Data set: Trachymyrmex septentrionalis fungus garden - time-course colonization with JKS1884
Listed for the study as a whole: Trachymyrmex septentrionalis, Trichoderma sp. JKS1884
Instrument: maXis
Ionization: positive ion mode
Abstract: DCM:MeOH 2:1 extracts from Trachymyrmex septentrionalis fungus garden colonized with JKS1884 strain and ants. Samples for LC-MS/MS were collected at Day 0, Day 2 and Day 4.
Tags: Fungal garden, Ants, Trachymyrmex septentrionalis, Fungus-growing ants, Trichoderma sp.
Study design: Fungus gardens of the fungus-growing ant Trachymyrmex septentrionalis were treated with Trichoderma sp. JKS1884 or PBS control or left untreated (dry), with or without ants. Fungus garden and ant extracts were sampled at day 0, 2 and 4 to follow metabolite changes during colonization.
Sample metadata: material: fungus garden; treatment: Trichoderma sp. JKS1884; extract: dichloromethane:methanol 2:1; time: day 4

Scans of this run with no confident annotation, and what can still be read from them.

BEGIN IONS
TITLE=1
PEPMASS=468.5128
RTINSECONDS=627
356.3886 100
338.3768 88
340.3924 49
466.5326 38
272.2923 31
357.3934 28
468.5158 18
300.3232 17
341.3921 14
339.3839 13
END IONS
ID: Tentative composition C31H66NO+.

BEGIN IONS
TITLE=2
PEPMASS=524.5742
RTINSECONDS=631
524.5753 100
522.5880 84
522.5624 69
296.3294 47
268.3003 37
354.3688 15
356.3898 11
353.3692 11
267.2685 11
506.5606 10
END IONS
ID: Tentative composition C35H74NO+. A better scan would help confirm this.

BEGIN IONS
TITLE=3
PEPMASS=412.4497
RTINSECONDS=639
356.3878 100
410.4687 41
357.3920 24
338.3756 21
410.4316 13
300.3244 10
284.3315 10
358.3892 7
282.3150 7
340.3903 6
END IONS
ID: Tentative composition C27H58NO+. A better scan would help confirm this.

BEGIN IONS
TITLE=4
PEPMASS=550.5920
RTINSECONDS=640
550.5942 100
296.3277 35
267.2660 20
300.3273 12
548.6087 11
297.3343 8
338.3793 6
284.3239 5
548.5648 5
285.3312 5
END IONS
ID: Tentative composition C37H76NO+. A better scan would help confirm this.

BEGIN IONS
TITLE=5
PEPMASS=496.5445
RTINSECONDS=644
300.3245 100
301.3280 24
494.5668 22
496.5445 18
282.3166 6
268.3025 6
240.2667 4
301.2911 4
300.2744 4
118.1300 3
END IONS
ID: Tentative composition C33H70NO+. A better scan would help confirm this.

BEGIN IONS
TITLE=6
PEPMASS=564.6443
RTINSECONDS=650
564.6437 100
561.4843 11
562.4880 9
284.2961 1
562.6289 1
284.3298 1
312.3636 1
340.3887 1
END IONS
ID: Tentative composition C39H82N+.

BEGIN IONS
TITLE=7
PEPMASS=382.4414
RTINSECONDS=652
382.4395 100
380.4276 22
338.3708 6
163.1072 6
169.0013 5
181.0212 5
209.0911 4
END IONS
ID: Formula candidates: C26H56N+ 0.15. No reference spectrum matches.

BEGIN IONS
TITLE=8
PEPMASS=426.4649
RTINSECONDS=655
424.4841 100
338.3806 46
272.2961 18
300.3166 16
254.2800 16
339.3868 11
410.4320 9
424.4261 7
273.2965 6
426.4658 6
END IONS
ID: Tentative composition C28H60NO+. A better scan would help confirm this.

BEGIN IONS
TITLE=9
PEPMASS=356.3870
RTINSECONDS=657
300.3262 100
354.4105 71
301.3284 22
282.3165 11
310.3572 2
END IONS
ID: Mass differences fit C4H8 to 300.3262. Tentative composition C23H50NO+. Possibly formed in the source. Confidence 0.64.

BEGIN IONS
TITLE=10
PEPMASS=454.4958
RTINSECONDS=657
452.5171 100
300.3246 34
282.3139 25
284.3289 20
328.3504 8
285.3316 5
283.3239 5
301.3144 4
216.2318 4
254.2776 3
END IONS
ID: Tentative composition C30H64NO+. A better scan would help confirm this.

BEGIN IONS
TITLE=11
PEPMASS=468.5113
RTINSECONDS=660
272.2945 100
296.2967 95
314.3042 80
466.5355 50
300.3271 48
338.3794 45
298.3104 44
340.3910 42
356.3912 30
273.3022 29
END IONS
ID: Tentative composition C31H66NO+. A better scan would help confirm this.

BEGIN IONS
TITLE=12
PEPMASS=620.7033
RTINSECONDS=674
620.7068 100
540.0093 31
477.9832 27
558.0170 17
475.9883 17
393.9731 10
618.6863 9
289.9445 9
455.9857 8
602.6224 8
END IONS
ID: Likely inorganic or metal-containing ion. A better scan would help confirm this. Confidence 0.75.

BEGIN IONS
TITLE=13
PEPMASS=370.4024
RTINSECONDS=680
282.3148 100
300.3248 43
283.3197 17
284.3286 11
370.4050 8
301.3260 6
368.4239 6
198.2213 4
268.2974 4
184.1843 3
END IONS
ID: Tentative composition C24H52NO+. A better scan would help confirm this.

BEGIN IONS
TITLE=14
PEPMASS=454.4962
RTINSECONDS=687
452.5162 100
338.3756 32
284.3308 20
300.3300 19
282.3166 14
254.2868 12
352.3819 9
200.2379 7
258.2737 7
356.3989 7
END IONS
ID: Tentative composition C30H64NO+. A better scan would help confirm this.

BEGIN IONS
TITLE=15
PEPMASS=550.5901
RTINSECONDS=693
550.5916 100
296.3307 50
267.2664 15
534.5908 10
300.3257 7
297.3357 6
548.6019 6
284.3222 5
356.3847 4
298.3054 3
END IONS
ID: Tentative composition C37H76NO+. A better scan would help confirm this. Confidence 0.67.

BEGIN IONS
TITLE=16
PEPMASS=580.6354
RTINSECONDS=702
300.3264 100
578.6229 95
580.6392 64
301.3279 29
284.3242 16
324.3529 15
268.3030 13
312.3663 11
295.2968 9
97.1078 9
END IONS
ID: Tentative composition C39H82NO+. A better scan would help confirm this.

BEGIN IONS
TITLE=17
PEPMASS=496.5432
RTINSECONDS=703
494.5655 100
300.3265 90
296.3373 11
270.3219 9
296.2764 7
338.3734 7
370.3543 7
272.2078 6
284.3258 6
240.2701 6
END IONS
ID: Tentative composition C33H70NO+. A better scan would help confirm this.

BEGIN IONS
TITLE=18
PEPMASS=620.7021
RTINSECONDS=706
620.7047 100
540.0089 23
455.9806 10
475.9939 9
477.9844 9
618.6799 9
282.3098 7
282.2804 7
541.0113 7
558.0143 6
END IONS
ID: Likely inorganic or metal-containing ion. A better scan would help confirm this. Confidence 0.75.

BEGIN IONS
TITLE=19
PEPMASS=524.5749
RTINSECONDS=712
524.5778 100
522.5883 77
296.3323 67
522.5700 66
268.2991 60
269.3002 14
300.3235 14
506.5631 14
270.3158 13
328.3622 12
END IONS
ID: Fragments: 296.3323 C20H42N+, 270.3158 C18H40N+. Tentative composition C35H74NO+.

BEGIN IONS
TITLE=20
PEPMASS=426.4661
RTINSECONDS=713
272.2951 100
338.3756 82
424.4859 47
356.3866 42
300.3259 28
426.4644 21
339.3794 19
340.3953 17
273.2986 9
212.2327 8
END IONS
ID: Tentative composition C28H60NO+. A better scan would help confirm this.

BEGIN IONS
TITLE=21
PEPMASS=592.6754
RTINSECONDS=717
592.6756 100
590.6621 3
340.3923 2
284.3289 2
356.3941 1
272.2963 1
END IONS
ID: The ion is C41H86N+. A better scan would help confirm this.

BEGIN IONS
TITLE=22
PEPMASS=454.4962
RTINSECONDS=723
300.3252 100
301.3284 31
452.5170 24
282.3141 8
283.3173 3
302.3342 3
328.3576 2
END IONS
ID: Tentative composition C30H64NO+. A better scan would help confirm this.

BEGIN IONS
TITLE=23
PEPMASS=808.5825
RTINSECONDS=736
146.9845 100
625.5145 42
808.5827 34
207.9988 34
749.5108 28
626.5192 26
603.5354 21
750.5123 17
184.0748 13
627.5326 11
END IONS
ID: Mass differences fit C3H9N to 749.5108. Peaks explained: 750.5123 C40H74NNaO8P+, 749.5108 C41H75NaO8P+, 207.9988 C3H8NNaO6P+, 146.9845 C4H4O4P+. The ion is C44H84NNaO8P+. Confidence 0.95.

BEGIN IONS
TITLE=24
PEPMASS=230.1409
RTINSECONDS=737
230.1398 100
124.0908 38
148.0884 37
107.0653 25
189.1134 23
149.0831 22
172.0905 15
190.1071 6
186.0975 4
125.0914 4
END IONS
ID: The ion is C12H16N5+. A better scan would help confirm this.

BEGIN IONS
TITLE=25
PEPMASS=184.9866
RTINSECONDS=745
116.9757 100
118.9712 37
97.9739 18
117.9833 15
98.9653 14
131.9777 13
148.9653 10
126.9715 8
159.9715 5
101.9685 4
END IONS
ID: Likely inorganic or metal-containing ion. Confidence 0.80.

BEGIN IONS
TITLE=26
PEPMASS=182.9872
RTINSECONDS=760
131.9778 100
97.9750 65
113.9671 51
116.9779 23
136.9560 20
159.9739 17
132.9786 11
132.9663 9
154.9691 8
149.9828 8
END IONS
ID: Likely inorganic or metal-containing ion. Confidence 0.80.

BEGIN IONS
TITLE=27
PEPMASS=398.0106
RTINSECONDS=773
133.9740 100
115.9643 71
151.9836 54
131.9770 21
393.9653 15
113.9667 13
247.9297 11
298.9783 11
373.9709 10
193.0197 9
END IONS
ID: Likely inorganic or metal-containing ion. Confidence 0.80.

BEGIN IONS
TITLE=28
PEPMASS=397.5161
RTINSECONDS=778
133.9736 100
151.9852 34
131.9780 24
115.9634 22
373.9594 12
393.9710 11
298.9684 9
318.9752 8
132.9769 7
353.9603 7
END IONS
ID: Likely inorganic or metal-containing ion. Confidence 0.80.
